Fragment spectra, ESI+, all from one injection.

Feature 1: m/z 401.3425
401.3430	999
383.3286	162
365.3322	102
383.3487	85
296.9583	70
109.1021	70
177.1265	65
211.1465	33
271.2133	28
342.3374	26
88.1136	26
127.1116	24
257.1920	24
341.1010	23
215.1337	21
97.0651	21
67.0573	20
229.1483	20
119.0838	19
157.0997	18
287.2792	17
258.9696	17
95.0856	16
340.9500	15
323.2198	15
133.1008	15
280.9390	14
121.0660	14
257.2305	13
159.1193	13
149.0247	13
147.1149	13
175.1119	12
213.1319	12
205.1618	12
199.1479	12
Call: Ion formula probably C27H45O2+. Elutes at 227 s.

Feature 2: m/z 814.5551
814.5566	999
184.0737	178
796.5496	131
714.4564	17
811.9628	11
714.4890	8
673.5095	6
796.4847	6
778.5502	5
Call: Precursor loses H2O to 796.5496. Likely formula C44H80NO10P ([M+H]+, ion C44H81NO10P+). Confidence 0.79. Elutes at 238 s.

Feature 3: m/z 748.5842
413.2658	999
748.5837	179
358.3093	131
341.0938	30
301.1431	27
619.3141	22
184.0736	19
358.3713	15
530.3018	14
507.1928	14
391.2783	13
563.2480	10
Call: Candidate ion formulas, none certain: C41H83NO8P+, score 0.78. If right, neutral C41H82NO8P, [M+H]+. Elutes at 243 s.

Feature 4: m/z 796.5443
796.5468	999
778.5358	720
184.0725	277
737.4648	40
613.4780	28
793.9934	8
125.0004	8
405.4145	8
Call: Precursor loses H2O to 778.5358. Ion formula probably C44H79NO9P+. Confidence 0.58. Elutes at 262 s.

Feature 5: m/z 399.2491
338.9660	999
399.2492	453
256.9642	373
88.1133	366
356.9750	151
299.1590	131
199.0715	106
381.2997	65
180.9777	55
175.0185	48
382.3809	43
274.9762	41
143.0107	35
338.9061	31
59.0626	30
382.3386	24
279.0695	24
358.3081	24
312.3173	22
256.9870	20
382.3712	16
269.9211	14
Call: Ion formula probably C18H40O7P+. Some main peaks are unassigned, so the spectrum may be mixed. Elutes at 263 s.

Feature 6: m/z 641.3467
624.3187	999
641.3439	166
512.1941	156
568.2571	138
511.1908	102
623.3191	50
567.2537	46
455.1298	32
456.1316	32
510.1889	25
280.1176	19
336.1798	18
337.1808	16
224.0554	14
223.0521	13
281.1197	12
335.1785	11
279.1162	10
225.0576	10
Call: Precursor loses NH3 to 624.3187. Candidate ion formulas, none certain: C28H53N2O14+, score 0.20. Elutes at 283 s.

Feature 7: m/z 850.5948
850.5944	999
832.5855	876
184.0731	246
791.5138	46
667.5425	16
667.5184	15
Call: Precursor loses H2O to 832.5855. A weak lead: PC 40:6;O, C48H84NO9P, [M+H]+. Confidence 0.64. Elutes at 317 s.

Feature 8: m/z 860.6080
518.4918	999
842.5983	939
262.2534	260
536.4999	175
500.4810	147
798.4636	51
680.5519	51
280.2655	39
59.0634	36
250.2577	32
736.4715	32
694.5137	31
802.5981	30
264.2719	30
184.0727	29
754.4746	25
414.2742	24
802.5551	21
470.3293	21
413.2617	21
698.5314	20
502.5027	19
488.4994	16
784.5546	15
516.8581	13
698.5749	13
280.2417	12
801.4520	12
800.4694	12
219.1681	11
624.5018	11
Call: Precursor loses H2O to 842.5983, C12H20O10 to 536.4999. A weak lead: Hex2Cer 34:2;O2, C46H85NO13, [M+H]+. Confidence 0.81. Elutes at 318 s.

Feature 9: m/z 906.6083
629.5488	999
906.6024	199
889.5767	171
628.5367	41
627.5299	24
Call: Likely formula C47H85O13P ([M+NH4]+, ion C47H89NO13P+). Confidence 0.82. Elutes at 357 s.

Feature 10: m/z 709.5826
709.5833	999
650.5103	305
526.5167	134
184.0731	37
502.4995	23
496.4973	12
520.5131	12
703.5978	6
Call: Precursor loses C3H9N to 650.5103. Candidate ion formulas, none certain: C38H82N2O7P+, score 0.14. Elutes at 357 s.

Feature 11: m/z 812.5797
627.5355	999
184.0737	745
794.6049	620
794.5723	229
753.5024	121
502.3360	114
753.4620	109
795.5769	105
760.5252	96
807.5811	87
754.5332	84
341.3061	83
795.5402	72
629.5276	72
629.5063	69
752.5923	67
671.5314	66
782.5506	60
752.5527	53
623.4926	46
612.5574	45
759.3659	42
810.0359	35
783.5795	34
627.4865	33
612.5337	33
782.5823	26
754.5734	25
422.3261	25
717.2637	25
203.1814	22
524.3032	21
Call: Precursor loses H2O to 794.5723, C3H9N to 753.5024. Likely formula C45H82NO9P ([M+H]+, ion C45H83NO9P+). Class: Glycerophospholipids. Confidence 0.76. Elutes at 369 s.

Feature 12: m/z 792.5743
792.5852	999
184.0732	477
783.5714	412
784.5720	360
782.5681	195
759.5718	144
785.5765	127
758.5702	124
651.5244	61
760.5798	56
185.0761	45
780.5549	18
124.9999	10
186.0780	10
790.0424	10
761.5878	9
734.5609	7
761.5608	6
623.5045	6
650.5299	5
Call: Likely formula C42H82NO10P ([M+H]+, ion C42H83NO10P+). Elutes at 382 s.

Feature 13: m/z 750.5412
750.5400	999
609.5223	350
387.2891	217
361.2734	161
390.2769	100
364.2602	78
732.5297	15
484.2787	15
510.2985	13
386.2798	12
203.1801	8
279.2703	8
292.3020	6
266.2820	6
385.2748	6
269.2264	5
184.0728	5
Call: Precursor loses C2H8NO4P to 609.5223. Ion formula C43H77NO7P+; adduct and structure open. Confidence 1.00. Elutes at 403 s.

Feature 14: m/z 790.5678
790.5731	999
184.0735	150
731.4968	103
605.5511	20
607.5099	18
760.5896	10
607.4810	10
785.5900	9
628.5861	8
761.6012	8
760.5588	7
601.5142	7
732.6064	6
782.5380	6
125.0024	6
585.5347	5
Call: Precursor loses C3H9N to 731.4968. Likely the lipid PC O-38:7 (C46H80NO7P, [M+H]+). Confidence 0.80. Elutes at 415 s.

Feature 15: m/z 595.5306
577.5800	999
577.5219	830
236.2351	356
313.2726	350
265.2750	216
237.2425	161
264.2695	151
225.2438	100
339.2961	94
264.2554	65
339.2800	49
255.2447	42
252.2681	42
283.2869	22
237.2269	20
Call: Precursor loses H2O to 577.5219. Ion formula probably C37H71O5+. This ion alone may not settle the call. Elutes at 479 s.

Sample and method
Run type: pooled QC
Method: positive mode
Data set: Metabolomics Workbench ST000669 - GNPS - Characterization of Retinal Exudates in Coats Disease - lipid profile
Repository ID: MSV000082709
